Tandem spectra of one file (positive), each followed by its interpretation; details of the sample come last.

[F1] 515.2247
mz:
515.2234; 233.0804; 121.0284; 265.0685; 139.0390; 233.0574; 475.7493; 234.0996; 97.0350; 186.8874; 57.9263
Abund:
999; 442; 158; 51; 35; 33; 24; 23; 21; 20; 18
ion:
precursor; C13H13O4+; C7H5O2+; C11H14NaO6+; C7H7O3+; C14H10NaO2+; -; -; -; -; -
Result: Ion formula probably C26H36NaO9+. Estimated probability 0.84. Retention time: 347 s.

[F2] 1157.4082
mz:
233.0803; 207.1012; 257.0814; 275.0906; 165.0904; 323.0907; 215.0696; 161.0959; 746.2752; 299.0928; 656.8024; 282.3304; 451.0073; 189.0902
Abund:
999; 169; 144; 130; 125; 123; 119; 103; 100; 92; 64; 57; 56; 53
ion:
C13H13O4+; C12H15O3+; C15H13O4+; C15H15O5+; C10H13O2+; C19H15O5+; C13H11O3+; C11H13O+; -; C17H15O5+; -; -; -; C12H13O2+
Result: C56H69O26+; most likely C28H34O13 as [2M+H]+. No structure assigned. This ion alone may not settle the call. Estimated probability 0.79. Retention time: 349 s.

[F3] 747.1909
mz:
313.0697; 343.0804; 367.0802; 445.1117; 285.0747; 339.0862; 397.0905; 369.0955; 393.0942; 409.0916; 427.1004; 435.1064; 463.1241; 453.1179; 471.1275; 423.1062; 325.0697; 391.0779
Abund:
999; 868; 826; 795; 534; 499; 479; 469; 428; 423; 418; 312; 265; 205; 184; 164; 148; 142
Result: Ranked ion formulas (unconfirmed): C30H39N2O18S+, score 0.18. Retention time: 352 s.

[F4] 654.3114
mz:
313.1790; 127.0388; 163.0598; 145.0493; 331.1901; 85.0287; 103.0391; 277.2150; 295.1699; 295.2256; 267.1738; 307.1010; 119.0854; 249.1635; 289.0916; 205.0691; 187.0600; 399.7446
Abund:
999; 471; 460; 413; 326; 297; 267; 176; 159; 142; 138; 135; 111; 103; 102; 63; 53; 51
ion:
C20H25O3+; C6H7O3+; C6H11O5+; C6H9O4+; C20H27O4+; C4H5O2+; C4H7O3+; -; C20H23O2+; C18H31O3+; C19H23O+; C22H13NO+•; C9H11+; C19H21+; C12H17O8+; -; C8H11O5+; -
Result: Ion formula probably C32H48NO13+. Estimated probability 0.73. Retention time: 353 s.

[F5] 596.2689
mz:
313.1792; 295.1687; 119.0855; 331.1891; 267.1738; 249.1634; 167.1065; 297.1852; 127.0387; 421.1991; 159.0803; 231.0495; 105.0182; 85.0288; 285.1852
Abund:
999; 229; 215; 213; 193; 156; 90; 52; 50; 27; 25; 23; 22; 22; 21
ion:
C20H25O3+; C20H23O2+; C9H11+; C20H27O4+; C19H23O+; C19H21+; C10H15O2+; C20H25O2+; C6H7O3+; -; -; -; -; -; -
Result: Ion formula probably C29H42NO12+. Estimated probability 0.83. Retention time: 356 s.

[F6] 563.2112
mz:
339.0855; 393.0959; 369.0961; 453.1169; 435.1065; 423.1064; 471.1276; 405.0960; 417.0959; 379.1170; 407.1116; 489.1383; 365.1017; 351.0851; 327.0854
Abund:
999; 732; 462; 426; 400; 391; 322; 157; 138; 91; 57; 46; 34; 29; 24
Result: Ion formula probably C26H36NaO12+. A better scan would help confirm this. Much of the strong signal is not assigned to this ion. Retention time: 356 s.

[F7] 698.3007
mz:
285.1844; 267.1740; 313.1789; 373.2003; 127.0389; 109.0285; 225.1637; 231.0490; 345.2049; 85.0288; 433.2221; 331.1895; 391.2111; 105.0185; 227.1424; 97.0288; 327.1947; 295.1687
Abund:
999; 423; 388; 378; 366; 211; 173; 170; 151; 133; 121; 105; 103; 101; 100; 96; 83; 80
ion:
C19H25O2+; C19H23O+; C20H25O3+; C22H29O5+; C6H7O3+; C6H5O2+; C17H21+; C9H11O7+; C21H29O4+; C4H5O2+; C24H33O7+; C20H27O4+; C22H31O6+; C3H5O4+; C16H19O+; C5H5O2+; C21H27O3+; C20H23O2+
Result: Ion formula probably C33H48NO15+. Estimated probability 0.82. Retention time: 357 s.

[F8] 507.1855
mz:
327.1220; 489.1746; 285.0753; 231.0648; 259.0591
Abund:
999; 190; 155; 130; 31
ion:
C19H19O5+; C25H29O10+ (loss of H2O); C16H13O5+; C13H11O4+; -
Result: C25H31O11+; most likely C25H30O11 as [M+H]+. No structure assigned. Estimated probability 0.71. Retention time: 358 s.

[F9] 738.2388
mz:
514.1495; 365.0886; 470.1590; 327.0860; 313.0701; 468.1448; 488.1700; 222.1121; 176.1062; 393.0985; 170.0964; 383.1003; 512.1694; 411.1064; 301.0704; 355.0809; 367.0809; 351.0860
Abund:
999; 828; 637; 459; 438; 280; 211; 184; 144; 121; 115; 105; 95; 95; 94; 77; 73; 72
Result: Ranked ion formulas (unconfirmed): C37H40NO15+, score 0.46. By mass alone: 170.0964 C12H12N+. Retention time: 359 s.

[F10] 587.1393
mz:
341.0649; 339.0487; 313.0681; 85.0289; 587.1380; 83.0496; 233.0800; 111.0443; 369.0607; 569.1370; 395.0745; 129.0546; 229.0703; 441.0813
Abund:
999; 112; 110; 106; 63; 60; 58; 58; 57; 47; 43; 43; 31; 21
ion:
C18H13O7+; C18H11O7+; -; C4H5O2+; precursor; C5H7O+; C13H13O4+; C6H7O2+; C19H13O8+; -; C21H15O8+; C6H9O3+; -; -
Result: Ion formula probably C28H27O14+. Estimated probability 0.51. Retention time: 360 s.

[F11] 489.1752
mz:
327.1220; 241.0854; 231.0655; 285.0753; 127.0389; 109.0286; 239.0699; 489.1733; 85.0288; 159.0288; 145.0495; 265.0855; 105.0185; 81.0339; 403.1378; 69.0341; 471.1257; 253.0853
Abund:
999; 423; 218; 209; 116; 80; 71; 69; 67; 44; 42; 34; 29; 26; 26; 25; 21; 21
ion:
C19H19O5+; C15H13O3+; C13H11O4+; C16H13O5+; C6H7O3+; C6H5O2+; C15H11O3+; precursor; C4H5O2+; C6H7O5+; C6H9O4+; -; -; -; -; -; -; -
Result: Ion formula probably C25H29O10+. Estimated probability 0.69. Retention time: 361 s.

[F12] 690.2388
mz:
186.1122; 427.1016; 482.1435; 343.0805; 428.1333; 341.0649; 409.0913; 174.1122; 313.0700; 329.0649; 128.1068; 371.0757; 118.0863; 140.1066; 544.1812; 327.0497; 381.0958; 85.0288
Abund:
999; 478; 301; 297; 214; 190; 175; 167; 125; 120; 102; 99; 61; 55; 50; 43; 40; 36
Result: Ranked ion formulas (unconfirmed): C33H40NO15+, score 0.68. Under C33H40NO15+: assigned ions: 544.1812 C27H30NO11+, 482.1435 C25H24NO9+, 428.1333 C22H22NO8+, 427.1016 C22H19O9+, 409.0913 C22H17O8+, 381.0958 C21H17O7+, 371.0757 C19H15O8+, 343.0805 C18H15O7+, 341.0649 C18H13O7+, 329.0649 C17H13O7+, 327.0497 C17H11O7+, 313.0700 C17H13O6+, 186.1122 C9H16NO3+, 174.1122 C8H16NO3+. Retention time: 363 s.

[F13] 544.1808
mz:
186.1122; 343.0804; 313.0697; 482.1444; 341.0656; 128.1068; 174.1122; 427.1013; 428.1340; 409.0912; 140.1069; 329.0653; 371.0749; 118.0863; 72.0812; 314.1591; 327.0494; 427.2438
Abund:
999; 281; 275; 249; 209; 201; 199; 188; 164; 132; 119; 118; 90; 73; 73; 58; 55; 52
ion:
C9H16NO3+; C18H15O7+; C17H13O6+; C25H24NO9+ (loss of C2H6O2); C18H13O7+; C7H14NO+; C8H16NO3+; C22H19O9+; C22H22NO8+; C22H17O8+; C8H14NO+; C17H13O7+; C19H15O8+; C5H12NO2+; C4H10N+; C15H24NO6+; C17H11O7+; -
Result: C27H30NO11+; most likely C27H29NO11 as [M+H]+. No structure assigned. Estimated probability 0.71. Retention time: 363 s.

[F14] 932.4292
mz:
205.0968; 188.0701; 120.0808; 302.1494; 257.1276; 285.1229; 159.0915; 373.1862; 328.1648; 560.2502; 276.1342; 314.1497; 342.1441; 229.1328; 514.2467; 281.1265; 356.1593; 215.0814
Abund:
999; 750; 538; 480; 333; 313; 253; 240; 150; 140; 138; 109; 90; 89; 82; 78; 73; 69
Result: By mass alone: 159.0915 C10H11N2+, 120.0808 C8H10N+. Possible markers: 159.0915 (tryptophan immonium), 120.0808 (phenylalanine immonium). Retention time: 363 s.

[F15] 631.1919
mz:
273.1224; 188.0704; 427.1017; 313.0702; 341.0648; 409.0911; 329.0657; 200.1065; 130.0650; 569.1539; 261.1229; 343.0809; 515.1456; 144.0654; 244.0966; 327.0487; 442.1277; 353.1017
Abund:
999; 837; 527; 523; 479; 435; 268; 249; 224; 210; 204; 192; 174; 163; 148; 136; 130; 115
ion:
C15H17N2O3+; C11H10NO2+; C22H19O9+; C17H13O6+; C18H13O7+; C22H17O8+; C17H13O7+; C13H14NO+; C9H8N+; C31H25N2O9+ (loss of C2H6O2); C14H17N2O3+; C18H15O7+; C28H23N2O8+; C6H10NO3+; C14H14NO3+; C17H11O7+; C26H20NO6+; C20H17O6+
Result: Ion formula probably C33H31N2O11+. Estimated probability 0.58. Retention time: 364 s.

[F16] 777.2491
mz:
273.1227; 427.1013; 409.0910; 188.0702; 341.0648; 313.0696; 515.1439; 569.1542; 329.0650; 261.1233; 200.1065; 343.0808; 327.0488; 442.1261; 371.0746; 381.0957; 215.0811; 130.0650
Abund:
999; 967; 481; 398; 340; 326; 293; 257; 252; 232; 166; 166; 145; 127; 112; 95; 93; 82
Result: By mass alone: 130.0650 C9H8N+. Retention time: 365 s.

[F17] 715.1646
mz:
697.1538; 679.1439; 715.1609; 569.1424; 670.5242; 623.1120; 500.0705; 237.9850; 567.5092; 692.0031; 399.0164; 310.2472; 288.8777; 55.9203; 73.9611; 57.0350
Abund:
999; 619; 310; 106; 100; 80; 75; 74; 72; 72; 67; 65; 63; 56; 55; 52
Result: Losses from the precursor: H2O to 697.1538, 2 H2O to 679.1439. Retention time: 365 s.

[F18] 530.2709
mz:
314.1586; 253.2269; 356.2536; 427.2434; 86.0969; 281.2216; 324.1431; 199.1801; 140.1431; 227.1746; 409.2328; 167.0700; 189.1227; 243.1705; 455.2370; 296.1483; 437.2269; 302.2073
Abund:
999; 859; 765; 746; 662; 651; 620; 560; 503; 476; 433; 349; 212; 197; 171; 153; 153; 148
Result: Ranked ion formulas (unconfirmed): C24H40N3O10+, score 0.16. By mass alone: 140.1431 C9H18N+, 86.0969 C5H12N+. Possible markers: 86.0969 (leucine or isoleucine immonium). Retention time: 370 s.

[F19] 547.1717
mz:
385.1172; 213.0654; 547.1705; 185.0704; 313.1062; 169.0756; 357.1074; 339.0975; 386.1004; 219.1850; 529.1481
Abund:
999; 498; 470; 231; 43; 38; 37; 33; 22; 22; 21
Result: Ranked ion formulas (unconfirmed): C29H27N2O9+, score 0.12. Retention time: 371 s.

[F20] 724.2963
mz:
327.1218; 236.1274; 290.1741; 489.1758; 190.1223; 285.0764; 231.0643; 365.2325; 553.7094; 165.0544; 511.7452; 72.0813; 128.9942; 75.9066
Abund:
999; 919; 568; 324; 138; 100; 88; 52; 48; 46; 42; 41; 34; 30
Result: Ranked ion formulas (unconfirmed): C38H46NO13+, score 0.44. Retention time: 372 s.

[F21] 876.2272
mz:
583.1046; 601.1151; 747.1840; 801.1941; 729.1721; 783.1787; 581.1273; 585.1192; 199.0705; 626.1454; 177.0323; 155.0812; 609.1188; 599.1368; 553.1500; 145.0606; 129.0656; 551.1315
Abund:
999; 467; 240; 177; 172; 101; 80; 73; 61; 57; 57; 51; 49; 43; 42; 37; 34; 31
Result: Losses from the precursor: C2H5NO2 to 801.1941, C5H7NO3 to 747.1840. Retention time: 374 s.

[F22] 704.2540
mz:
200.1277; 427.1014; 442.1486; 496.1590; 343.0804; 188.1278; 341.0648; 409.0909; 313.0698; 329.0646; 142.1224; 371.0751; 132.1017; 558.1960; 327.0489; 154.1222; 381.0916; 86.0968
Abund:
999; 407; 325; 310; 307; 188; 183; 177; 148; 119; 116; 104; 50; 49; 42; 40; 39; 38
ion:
C10H18NO3+; C22H19O9+; C23H24NO8+; C26H26NO9+; C18H15O7+; C9H18NO3+; C18H13O7+; C22H17O8+; C17H13O6+; C17H13O7+; C8H16NO+; C19H15O8+; C6H14NO2+; C28H32NO11+; C17H11O7+; C9H16NO+; -; -
Result: C34H42NO15+; most likely C34H41NO15 as [M+H]+. No structure assigned. Estimated probability 0.71. Retention time: 376 s.

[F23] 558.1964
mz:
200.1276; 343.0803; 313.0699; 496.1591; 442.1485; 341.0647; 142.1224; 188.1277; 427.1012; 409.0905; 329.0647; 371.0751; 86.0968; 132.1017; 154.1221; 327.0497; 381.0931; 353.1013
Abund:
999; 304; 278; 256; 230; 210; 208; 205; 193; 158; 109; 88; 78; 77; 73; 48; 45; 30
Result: Ranked ion formulas (unconfirmed): C28H32NO11+, score 0.59. Under C28H32NO11+: assigned ions: 496.1591 C26H26NO9+, 442.1485 C23H24NO8+, 427.1012 C22H19O9+, 409.0905 C22H17O8+, 371.0751 C19H15O8+, 343.0803 C18H15O7+, 341.0647 C18H13O7+, 329.0647 C17H13O7+, 327.0497 C17H11O7+, 313.0699 C17H13O6+, 200.1276 C10H18NO3+, 188.1277 C9H18NO3+, 154.1221 C9H16NO+, 142.1224 C8H16NO+, 132.1017 C6H14NO2+, 86.0968 C5H12N+. Retention time: 376 s.

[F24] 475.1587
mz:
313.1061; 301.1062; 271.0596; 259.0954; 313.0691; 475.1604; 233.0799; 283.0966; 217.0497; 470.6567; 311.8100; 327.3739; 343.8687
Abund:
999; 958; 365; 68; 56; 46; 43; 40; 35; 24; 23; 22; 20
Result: Ranked ion formulas (unconfirmed): C24H27O10+, score 0.57. The first would be C24H26O10 as [M+H]+. Under C24H27O10+: peaks explained: 313.1061 C18H17O5+, 301.1062 C17H17O5+, 283.0966 C17H15O4+, 271.0596 C15H11O5+, 259.0954 C15H15O4+, 233.0799 C13H13O4+. Losses from the precursor: C6H10O5 to 313.1061. Retention time: 377 s.

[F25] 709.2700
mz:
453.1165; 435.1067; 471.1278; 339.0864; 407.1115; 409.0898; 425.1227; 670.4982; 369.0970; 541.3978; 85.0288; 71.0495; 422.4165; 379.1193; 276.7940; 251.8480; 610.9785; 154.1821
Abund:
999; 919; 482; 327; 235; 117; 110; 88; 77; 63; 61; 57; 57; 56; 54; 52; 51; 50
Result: By mass alone: 85.0288 C4H5O2+, 71.0495 C4H7O+. Retention time: 378 s.

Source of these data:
Source: Senna alexandrina
Acquired on: Orbitrap Fusion
Material: flower
Setting: botanical garden, adult live plants
Title: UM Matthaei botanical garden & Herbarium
Keywords: Plant peptides
